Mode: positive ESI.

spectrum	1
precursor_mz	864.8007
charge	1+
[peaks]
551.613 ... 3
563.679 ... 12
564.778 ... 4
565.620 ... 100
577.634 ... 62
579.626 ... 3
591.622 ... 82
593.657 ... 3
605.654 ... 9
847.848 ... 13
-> Tentative composition C54H106NO6+. A better scan would help confirm this. It comes off at 28.4 min.

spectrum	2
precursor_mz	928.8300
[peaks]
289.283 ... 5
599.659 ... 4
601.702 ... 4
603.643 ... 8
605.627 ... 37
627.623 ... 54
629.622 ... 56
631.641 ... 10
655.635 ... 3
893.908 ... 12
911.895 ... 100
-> Composition C59H110NO6+; not identified further. It comes off at 28.4 min.

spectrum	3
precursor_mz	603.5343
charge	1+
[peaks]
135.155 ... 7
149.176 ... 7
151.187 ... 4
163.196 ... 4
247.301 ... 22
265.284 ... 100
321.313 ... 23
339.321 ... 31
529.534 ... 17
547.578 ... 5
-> Tentative composition C39H71O4+. It comes off at 28.2 min.

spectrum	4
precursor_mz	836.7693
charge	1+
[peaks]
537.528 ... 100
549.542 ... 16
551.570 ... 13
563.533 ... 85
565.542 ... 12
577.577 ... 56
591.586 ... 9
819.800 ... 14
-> Tentative composition C52H102NO6+. A better scan would help confirm this. It comes off at 27.9 min.

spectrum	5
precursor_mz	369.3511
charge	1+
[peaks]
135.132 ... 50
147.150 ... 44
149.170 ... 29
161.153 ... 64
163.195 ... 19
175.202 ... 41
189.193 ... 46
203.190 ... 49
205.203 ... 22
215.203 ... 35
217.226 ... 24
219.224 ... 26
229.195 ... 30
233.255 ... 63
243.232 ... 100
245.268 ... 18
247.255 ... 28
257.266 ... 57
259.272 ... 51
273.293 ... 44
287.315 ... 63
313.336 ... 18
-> Composition C27H45+; not identified further. A better scan would help confirm this. Much of the strong signal is not assigned to this ion. It comes off at 28.2 min.

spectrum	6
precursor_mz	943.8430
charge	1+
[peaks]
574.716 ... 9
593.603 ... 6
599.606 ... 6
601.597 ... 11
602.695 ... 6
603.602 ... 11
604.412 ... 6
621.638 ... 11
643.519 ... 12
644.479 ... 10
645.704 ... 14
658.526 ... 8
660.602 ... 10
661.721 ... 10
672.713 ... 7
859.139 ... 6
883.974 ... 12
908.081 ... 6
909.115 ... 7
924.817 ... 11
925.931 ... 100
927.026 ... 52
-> Tentative composition C59H111N2O6+. This ion alone may not settle the call. It comes off at 28.3 min.

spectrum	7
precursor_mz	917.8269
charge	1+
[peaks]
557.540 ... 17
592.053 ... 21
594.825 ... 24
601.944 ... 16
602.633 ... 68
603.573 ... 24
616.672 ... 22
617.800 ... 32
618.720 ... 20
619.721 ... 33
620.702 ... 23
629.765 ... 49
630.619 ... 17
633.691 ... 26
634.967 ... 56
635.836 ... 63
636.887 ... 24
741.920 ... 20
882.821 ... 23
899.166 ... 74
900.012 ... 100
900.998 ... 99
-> Composition C57H109N2O6+; not identified further. This ion alone may not settle the call. It comes off at 28.2 min.

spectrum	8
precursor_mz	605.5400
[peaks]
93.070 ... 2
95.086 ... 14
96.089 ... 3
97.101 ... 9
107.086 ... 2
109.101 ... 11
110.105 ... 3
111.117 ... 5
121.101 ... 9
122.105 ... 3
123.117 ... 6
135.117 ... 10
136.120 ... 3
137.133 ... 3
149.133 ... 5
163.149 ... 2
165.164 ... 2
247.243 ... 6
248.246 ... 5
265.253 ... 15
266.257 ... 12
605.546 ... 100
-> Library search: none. No formula scored well. By mass alone: 165.164 C12H21+, 163.149 C12H19+, 149.133 C11H17+, 137.133 C10H17+, 135.117 C10H15+, 123.117 C9H15+, 121.101 C9H13+, 111.117 C8H15+, 109.101 C8H13+, 107.086 C8H11+, 97.101 C7H13+, 95.086 C7H11+, 93.070 C7H9+. It comes off at 28.2 min.

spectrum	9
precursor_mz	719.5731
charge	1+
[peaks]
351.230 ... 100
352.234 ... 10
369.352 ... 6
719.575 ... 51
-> Likely the lipid CE 22:6 (C49H76O2, [M+Na]+). Estimated probability 0.79. It comes off at 28.0 min.
Peak assignments: m/z 719.575 C49H76NaO2+ (precursor) | m/z 369.352 C27H45+

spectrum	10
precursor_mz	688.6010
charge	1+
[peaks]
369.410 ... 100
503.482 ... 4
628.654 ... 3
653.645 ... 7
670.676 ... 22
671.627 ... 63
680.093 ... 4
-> Tentatively the lipid CE 20:5 (C47H74O2, [M+NH4]+). A better scan would help confirm this. Estimated probability 0.59. It comes off at 27.8 min.
Peak assignments: m/z 369.410 C25H53O+

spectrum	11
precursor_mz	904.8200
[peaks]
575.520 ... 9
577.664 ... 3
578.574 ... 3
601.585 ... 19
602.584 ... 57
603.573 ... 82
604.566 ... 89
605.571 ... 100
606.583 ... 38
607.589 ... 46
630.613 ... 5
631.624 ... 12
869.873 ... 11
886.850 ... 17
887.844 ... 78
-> Tentative composition C57H108NO6+. What was isolated is the M+2 isotope of that ion. Estimated probability 0.77. It comes off at 28.3 min.

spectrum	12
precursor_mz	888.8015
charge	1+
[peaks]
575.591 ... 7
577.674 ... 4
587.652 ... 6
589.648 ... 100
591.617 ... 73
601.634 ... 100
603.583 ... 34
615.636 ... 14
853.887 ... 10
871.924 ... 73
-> Composition C56H106NO6+; not identified further. A better scan would help confirm this. It comes off at 28.0 min.

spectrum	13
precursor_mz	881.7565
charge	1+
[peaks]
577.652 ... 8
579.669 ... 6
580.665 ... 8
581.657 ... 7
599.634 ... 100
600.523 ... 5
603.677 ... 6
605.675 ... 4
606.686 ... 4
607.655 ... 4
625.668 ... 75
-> Tentative composition C55H102NaO6+. This ion alone may not settle the call. It comes off at 28.2 min.

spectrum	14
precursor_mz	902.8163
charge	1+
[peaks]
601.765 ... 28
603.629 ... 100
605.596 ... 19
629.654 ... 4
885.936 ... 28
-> Composition C57H108NO6+; not identified further. Likely class: Glycerolipids. A better scan would help confirm this. Estimated probability 0.98. It comes off at 28.3 min.

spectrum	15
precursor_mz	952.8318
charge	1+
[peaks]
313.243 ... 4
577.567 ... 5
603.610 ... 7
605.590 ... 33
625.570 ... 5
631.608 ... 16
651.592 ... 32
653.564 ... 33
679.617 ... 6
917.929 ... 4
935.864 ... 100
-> Tentative composition C61H110NO6+. It comes off at 28.1 min.

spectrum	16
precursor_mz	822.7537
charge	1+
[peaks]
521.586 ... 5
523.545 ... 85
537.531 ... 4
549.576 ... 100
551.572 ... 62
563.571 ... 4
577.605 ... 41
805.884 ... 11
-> Tentative composition C51H100NO6+. A better scan would help confirm this. It comes off at 27.8 min.

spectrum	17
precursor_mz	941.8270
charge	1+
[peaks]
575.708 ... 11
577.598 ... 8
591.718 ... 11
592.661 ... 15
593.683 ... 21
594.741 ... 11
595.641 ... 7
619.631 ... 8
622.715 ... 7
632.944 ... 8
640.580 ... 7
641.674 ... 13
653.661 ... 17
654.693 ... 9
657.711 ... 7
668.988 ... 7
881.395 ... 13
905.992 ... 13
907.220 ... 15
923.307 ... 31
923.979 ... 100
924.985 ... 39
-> Tentative composition C59H109N2O6+. This ion alone may not settle the call. It comes off at 27.8 min.

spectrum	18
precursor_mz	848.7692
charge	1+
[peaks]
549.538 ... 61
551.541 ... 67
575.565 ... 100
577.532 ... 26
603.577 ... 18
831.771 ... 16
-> Tentative composition C53H102NO6+. Estimated probability 0.86. It comes off at 27.8 min.
Peak assignments: m/z 831.771 C53H101NO5+• | m/z 551.541 C36H71O3+

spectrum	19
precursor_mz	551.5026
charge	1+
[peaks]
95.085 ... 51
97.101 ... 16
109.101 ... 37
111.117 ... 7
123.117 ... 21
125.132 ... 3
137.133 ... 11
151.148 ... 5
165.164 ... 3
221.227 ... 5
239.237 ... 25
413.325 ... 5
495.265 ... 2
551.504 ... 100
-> Composition C35H67O4+; not identified further. Likely class: Glycerolipids. Estimated probability 1.00. It comes off at 28.3 min.
Peak assignments: m/z 551.504 C35H67O4+ (precursor) | m/z 239.237 C16H31O+ | m/z 221.227 C16H29+ | m/z 165.164 C12H21+ | m/z 151.148 C11H19+ | m/z 137.133 C10H17+ | m/z 125.132 C9H17+ | m/z 123.117 C9H15+ | m/z 111.117 C8H15+ | m/z 109.101 C8H13+ | m/z 97.101 C7H13+ | m/z 95.085 C7H11+

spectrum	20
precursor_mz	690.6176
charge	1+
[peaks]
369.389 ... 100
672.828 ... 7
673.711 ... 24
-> Tentative composition C47H80NO2+. A better scan would help confirm this. Much of the strong signal is not assigned to this ion. It comes off at 28.3 min.

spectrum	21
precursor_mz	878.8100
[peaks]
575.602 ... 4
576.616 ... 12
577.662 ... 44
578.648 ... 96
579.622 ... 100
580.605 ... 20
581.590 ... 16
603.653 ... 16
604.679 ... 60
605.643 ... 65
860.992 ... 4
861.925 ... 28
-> Tentative composition C55H106NO6+. What was isolated is the M+2 isotope of that ion. It comes off at 28.3 min.

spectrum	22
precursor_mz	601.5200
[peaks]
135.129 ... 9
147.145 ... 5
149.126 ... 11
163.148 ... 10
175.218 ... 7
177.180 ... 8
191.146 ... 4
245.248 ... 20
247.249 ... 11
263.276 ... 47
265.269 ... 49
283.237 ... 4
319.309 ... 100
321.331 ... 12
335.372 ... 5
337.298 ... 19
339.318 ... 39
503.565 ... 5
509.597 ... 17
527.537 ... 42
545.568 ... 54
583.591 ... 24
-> Tentative composition C39H69O4+. A better scan would help confirm this. It comes off at 28.3 min.

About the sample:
Organism: Homo sapiens
MS platform: LTQ Velos ETD
Material: blood plasma
Method: LC-MS/MS lipidomics positive mode
Clinical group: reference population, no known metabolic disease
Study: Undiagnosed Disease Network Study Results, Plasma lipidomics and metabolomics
